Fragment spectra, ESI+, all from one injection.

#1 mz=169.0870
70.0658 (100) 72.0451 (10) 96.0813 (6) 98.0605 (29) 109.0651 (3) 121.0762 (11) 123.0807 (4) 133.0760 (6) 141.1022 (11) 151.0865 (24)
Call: Fragments with one fitting formula: 98.0605 C5H8NO+, 96.0813 C6H10N+. Elutes at 5.6 min.

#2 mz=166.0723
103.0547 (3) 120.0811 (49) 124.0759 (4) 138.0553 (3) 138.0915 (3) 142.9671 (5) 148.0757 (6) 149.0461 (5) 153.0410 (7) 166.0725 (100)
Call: Tentative composition C6H8N5O+. Elutes at 5.8 min.

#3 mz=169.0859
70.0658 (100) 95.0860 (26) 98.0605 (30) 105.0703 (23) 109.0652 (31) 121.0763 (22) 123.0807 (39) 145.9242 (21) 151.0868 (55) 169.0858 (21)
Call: Mass differences fit CH2O2 to 123.0807, C2H4O2 to 109.0652, CH2O2 + H2O to 105.0703, C2H2O3 to 95.0860. Fragments with one fitting formula: 123.0807 C8H11O+, 121.0763 C7H9N2+, 109.0652 C7H9O+, 105.0703 C8H9+, 98.0605 C5H8NO+, 95.0860 C7H11+. Elutes at 5.8 min.

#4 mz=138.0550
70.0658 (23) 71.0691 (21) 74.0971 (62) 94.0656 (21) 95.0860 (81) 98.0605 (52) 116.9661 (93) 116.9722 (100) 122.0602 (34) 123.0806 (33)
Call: Tentative composition C7H8NO2+. Some main peaks are unassigned, so the spectrum may be mixed. Elutes at 7.3 min.

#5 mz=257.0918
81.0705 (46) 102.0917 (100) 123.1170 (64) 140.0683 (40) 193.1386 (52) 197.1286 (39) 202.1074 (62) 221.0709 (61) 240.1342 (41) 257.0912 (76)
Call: Mass differences fit 2 H2O to 221.0709. Fragments with one fitting formula: 102.0917 C5H12NO+, 81.0705 C6H9+. Elutes at 7.5 min.

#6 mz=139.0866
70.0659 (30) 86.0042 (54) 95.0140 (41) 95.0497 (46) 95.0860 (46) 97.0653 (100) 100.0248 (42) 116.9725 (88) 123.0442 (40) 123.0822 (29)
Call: Tentative composition C7H11N2O+. Some main peaks are unassigned, so the spectrum may be mixed. Elutes at 7.5 min.

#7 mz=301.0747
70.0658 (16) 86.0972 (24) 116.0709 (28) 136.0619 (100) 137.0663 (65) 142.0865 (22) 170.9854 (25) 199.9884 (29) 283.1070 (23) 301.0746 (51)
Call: No confident match or formula. Elutes at 7.6 min.

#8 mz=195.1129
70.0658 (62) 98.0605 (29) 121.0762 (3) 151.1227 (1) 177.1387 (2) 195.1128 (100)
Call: [M+H]+ of C10H14N2O2; a weak lead is O=C1C2CCCN2C(=O)C2CCCN12 or something close to it. Elutes at 7.7 min.
Candidates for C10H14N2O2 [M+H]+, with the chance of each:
- O=C1C2CCCN2C(=O)C2CCCN12: 0.65
- none of these: 0.35
Assigned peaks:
- 70.0658 = C4H8N+ (loss of C6H7NO2)
- 98.0605 = C5H8NO+ (loss of C5H7NO)
- 121.0762 = C7H9N2+ (loss of C3H6O2)
- 195.1128 = C10H15N2O2+ (precursor)

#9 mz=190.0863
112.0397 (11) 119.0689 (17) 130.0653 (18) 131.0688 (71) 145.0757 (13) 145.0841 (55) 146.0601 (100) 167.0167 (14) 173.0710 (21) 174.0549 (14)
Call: Ion C11H12NO2+, likely [M+H]+ of C11H11NO2; structure open. Some main peaks are unassigned, so the spectrum may be mixed. Elutes at 7.9 min.

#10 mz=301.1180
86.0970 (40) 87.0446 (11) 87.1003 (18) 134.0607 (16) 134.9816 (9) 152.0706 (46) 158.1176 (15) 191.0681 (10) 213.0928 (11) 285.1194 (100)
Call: Tentative composition C16H17N2O4+. Elutes at 7.9 min.

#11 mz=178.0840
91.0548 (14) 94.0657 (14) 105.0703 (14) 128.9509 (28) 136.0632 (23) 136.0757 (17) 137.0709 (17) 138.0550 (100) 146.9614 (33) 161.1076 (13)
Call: Tentative composition C8H13NNaO2+. This ion alone may not settle the call. Elutes at 8.0 min.

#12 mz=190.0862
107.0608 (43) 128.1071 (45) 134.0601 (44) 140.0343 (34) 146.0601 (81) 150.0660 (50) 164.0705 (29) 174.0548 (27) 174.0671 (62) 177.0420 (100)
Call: Tentative composition C11H12NO2+. Elutes at 8.0 min.
Assigned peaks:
- 134.0601 = C8H8NO+ (loss of C3H4O)
- 146.0601 = C9H8NO+ (loss of C2H4O)
- 164.0705 = C9H10NO2+ (loss of C2H2)
- 174.0548 = C10H8NO2+ (loss of CH4)
- 174.0671 = C11H10O2+•

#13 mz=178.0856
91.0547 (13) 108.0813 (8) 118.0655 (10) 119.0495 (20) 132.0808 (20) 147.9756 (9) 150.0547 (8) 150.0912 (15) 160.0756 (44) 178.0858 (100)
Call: Tentative composition C10H12NO2+. This scan alone may not settle the call. Elutes at 8.1 min.
Assigned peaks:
- 91.0547 = C7H7+ (loss of C3H5NO2)
- 108.0813 = C7H10N+ (loss of C3H2O2)
- 118.0655 = C8H8N+ (loss of C2H4O2)
- 119.0495 = C8H7O+ (loss of C2H5NO)
- 132.0808 = C9H10N+ (loss of CH2O2)
- 150.0547 = C8H8NO2+ (loss of C2H4)
- 150.0912 = C9H12NO+ (loss of CO)
- 160.0756 = C10H10NO+ (loss of H2O)
- 178.0858 = C10H12NO2+ (precursor)

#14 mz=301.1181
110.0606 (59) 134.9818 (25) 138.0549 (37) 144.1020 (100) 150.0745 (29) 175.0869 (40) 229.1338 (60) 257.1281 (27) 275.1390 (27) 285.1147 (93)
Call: The ion is C16H17N2O4+. Class: Harmala alkaloids. This scan alone may not settle the call. Elutes at 8.2 min.
Assigned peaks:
- 110.0606 = C6H8NO+ (loss of C10H9NO3)
- 138.0549 = C7H8NO2+ (loss of C9H9NO2)
- 175.0869 = C10H11N2O+ (loss of C6H6O3)
- 229.1338 = C14H17N2O+ (loss of C2O3)
- 257.1281 = C15H17N2O2+ (loss of CO2)

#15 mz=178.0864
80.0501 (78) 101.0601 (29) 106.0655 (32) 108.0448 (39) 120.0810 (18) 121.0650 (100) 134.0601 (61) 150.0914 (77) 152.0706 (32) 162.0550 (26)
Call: Tentatively N-Acetyldopamine, CC(=O)NCCc1ccc(O)c(O)c1 (C10H13NO3, [M+H-H2O]+). Elutes at 8.4 min.
Candidates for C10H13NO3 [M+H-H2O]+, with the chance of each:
- N-Acetyldopamine, CC(=O)NCCc1ccc(O)c(O)c1: 0.61
- 2-hydroxy-N-[2-(4-hydroxyphenyl)ethyl]acetamide, O=C(CO)NCCc1ccc(O)cc1 (in silico): 0.03
- none of these: 0.36
Assigned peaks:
- 80.0501 = C5H6N+ (loss of C5H6O2)
- 101.0601 = C5H9O2+ (loss of C5H3N)
- 106.0655 = C7H8N+ (loss of C3H4O2)
- 108.0448 = C6H6NO+ (loss of C4H6O)
- 120.0810 = C8H10N+ (loss of C2H2O2)
- 121.0650 = C8H9O+ (loss of C2H3NO)
- 134.0601 = C8H8NO+ (loss of C2H4O)
- 150.0914 = C9H12NO+ (loss of CO)
- 152.0706 = C8H10NO2+ (loss of C2H2)
- 162.0550 = C9H8NO2+ (loss of CH4)

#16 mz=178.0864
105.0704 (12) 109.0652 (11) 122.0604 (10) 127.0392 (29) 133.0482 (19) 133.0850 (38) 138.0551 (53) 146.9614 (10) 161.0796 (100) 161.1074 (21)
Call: The ion is C10H12NO2+. This scan alone may not settle the call. Some main peaks are unassigned, so the spectrum may be mixed. Elutes at 8.4 min.

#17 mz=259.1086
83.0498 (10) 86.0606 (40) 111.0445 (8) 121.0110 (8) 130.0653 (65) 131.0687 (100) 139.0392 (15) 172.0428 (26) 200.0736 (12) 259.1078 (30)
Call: Mass differences fit C5H7NO3 to 130.0653. Fragments with one fitting formula: 139.0392 C7H7O3+, 130.0653 C9H8N+, 111.0445 C6H7O2+, 86.0606 C4H8NO+. Often a marker: 130.0653 (indole methylene); isomers are possible. Elutes at 8.5 min.

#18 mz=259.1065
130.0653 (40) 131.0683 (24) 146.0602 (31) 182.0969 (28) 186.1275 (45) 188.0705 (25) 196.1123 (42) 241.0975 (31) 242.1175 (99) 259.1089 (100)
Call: Mass differences fit H2O to 241.0975, C5H7NO3 to 130.0653. Fragments with one fitting formula: 130.0653 C9H8N+. Often a marker: 130.0653 (indole methylene); isomers are possible. Elutes at 8.5 min.

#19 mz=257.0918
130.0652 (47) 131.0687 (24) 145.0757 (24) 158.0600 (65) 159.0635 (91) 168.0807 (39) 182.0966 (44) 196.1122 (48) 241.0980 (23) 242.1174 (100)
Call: The ion is C14H13N2O3+. This scan alone may not settle the call. Elutes at 8.6 min.
Assigned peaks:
- 130.0652 = C9H8N+ (loss of C5H5NO3)
- 145.0757 = C9H9N2+ (loss of C5H4O3)
- 158.0600 = C10H8NO+ (loss of C4H5NO2)
- 168.0807 = C12H10N+ (loss of C2H3NO3)
- 182.0966 = C13H12N+ (loss of CHNO3)

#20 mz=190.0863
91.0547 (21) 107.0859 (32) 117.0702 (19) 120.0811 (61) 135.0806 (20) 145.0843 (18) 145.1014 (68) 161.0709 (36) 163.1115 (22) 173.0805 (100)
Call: Tentative composition C11H12NO2+. Some main peaks are unassigned, so the spectrum may be mixed. Elutes at 8.9 min.

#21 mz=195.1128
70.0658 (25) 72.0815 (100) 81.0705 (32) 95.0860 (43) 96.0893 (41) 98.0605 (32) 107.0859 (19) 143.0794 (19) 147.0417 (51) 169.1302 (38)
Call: Tentative composition C10H15N2O2+. Elutes at 8.9 min.
Assigned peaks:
- 70.0658 = C4H8N+ (loss of C6H7NO2)
- 72.0815 = C4H10N+ (loss of C6H5NO2)
- 81.0705 = C6H9+ (loss of C4H6N2O2)
- 95.0860 = C7H11+ (loss of C3H4N2O2)
- 98.0605 = C5H8NO+ (loss of C5H7NO)
- 107.0859 = C8H11+ (loss of C2H4N2O2)

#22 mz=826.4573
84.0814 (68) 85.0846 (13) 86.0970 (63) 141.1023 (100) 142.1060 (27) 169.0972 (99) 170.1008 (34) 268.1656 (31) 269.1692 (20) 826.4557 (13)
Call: Fragments with one fitting formula: 169.0972 C8H13N2O2+, 141.1023 C7H13N2O+, 86.0970 C5H12N+, 84.0814 C5H10N+. Often a marker: 86.0970 (leucine or isoleucine immonium), 84.0814 (lysine or pipecolate immonium); isomers are possible. Elutes at 9.0 min.

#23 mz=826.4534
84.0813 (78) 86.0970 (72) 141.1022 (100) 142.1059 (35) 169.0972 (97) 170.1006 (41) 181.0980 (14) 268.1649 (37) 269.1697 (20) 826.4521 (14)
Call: Fragments with one fitting formula: 169.0972 C8H13N2O2+, 141.1022 C7H13N2O+, 86.0970 C5H12N+, 84.0813 C5H10N+. Often a marker: 86.0970 (leucine or isoleucine immonium), 84.0813 (lysine or pipecolate immonium); isomers are possible. Elutes at 9.0 min.

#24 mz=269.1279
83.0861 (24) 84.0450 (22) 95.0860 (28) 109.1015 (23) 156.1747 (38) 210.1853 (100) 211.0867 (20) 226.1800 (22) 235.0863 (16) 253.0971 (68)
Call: Fragments with one fitting formula: 109.1015 C8H13+, 95.0860 C7H11+, 84.0450 C4H6NO+, 83.0861 C6H11+. Often a marker: 84.0450 (glutamate or glutamine fragment); isomers are possible. Elutes at 9.1 min.

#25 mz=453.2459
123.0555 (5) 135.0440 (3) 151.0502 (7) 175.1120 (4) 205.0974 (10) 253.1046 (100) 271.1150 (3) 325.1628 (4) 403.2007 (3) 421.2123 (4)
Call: No annotation. Elutes at 9.2 min.

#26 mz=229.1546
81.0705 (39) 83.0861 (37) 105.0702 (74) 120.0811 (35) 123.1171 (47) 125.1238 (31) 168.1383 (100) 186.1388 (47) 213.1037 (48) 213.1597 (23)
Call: Tentative composition C11H21N2O3+. This scan alone may not settle the call. Elutes at 9.2 min.
Assigned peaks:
- 81.0705 = C6H9+ (loss of C5H12N2O3)
- 83.0861 = C6H11+ (loss of C5H10N2O3)
- 105.0702 = C8H9+ (loss of C3H12N2O3)
- 120.0811 = C8H10N+ (loss of C3H11NO3)
- 123.1171 = C9H15+ (loss of C2H6N2O3)
- 168.1383 = C10H18NO+ (loss of CH3NO2)

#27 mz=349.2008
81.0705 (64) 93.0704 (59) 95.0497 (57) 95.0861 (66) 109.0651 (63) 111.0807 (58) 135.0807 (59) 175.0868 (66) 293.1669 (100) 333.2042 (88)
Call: Fragments with one fitting formula: 135.0807 C9H11O+, 111.0807 C7H11O+, 109.0651 C7H9O+, 95.0861 C7H11+, 95.0497 C6H7O+, 93.0704 C7H9+, 81.0705 C6H9+. Elutes at 9.2 min.

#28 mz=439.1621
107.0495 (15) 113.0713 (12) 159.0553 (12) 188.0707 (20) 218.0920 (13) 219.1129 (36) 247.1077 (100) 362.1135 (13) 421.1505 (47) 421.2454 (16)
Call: [M+H]+ of C22H22N4O6; a weak lead is O-thaxtomin A, CN1C(=O)C(O)(Cc2ccccc2O)N(C)C(=O)C1Cc1c[nH]c2cccc([N+](=O)[O-])c12 or something close to it. Class: Carboxylic acids and derivatives. Elutes at 9.3 min.
Assigned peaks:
- 107.0495 = C7H7O+
- 113.0713 = C5H9N2O+
- 159.0553 = C9H7N2O+
- 188.0707 = C11H10NO2+
- 218.0920 = C11H12N3O2+
- 219.1129 = C12H15N2O2+
- 247.1077 = C13H15N2O3+ (loss of C9H8N2O3)
- 362.1135 = C20H16N3O4+ (loss of C2H7NO2)
- 421.1505 = C22H21N4O5+ (loss of H2O)

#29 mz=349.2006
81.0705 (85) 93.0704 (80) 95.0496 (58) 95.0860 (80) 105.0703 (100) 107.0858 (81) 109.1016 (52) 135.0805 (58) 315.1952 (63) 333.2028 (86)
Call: Ion C20H29O5+, likely [M+H]+ of C20H28O5; structure open. This scan alone may not settle the call. Elutes at 9.5 min.
Assigned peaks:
- 81.0705 = C6H9+
- 93.0704 = C7H9+
- 95.0496 = C6H7O+
- 95.0860 = C7H11+
- 105.0703 = C8H9+
- 107.0858 = C8H11+
- 109.1016 = C8H13+
- 135.0805 = C9H11O+

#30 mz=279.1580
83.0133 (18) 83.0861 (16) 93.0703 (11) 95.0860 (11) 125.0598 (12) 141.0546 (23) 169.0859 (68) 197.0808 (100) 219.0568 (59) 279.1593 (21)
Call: Ion C16H23O4+, likely [M+H]+ of C16H22O4; structure open. Elutes at 9.5 min.
Assigned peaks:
- 83.0133 = C4H3O2+ (loss of C12H20O2)
- 83.0861 = C6H11+ (loss of C10H12O4)
- 93.0703 = C7H9+ (loss of C9H14O4)
- 95.0860 = C7H11+ (loss of C9H12O4)
- 125.0598 = C7H9O2+ (loss of C9H14O2)
- 141.0546 = C7H9O3+ (loss of C9H14O)
- 169.0859 = C9H13O3+ (loss of C7H10O)
- 197.0808 = C10H13O4+ (loss of C6H10)
- 279.1593 = C16H23O4+ (precursor)

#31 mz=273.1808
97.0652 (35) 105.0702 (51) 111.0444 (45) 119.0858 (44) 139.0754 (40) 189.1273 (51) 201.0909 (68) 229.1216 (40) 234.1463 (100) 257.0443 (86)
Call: Tentative composition C13H25N2O4+. The call may need more than this one scan. Elutes at 9.6 min.
Assigned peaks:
- 97.0652 = C6H9O+ (loss of C7H16N2O3)
- 105.0702 = C8H9+ (loss of C5H16N2O4)
- 111.0444 = C6H7O2+ (loss of C7H18N2O2)
- 119.0858 = C9H11+ (loss of C4H14N2O4)
- 139.0754 = C8H11O2+ (loss of C5H14N2O2)

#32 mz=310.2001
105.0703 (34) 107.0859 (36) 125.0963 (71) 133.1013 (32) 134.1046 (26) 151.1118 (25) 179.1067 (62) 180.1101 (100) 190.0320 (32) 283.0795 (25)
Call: Tentative composition C17H28NO4+. Elutes at 9.7 min.
Assigned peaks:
- 105.0703 = C8H9+
- 107.0859 = C8H11+
- 125.0963 = C8H13O+ (loss of C9H15NO3)
- 133.1013 = C10H13+ (loss of C7H15NO4)
- 151.1118 = C10H15O+ (loss of C7H13NO3)
- 179.1067 = C11H15O2+ (loss of C6H13NO2)

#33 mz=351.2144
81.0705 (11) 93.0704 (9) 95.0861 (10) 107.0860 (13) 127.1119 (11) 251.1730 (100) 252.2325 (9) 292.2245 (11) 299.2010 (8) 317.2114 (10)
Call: Tentative composition C18H32NaO5+. The call may need more than this one scan. Some main peaks are unassigned, so the spectrum may be mixed. Elutes at 9.7 min.

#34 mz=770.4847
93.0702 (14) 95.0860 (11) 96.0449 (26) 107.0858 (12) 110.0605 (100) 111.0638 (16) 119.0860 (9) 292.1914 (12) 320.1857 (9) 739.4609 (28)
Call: Fragments with one fitting formula: 119.0860 C9H11+, 110.0605 C6H8NO+, 107.0858 C8H11+, 96.0449 C5H6NO+, 95.0860 C7H11+, 93.0702 C7H9+. Elutes at 9.7 min.

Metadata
Species: Streptomyces scabiei
Mass spectrometer: Q Exactive
Study design: Streptomyces scabiei 87.22 was grown on three media (modified MYM, YMS and OBA) and extracted with ethyl acetate. Medium-only controls were run alongside cultures to separate strain metabolites from medium background.
Extract: ethyl acetate
Medium: modified YMS agar
Genotype: wild type
Strain: 87.22
Project: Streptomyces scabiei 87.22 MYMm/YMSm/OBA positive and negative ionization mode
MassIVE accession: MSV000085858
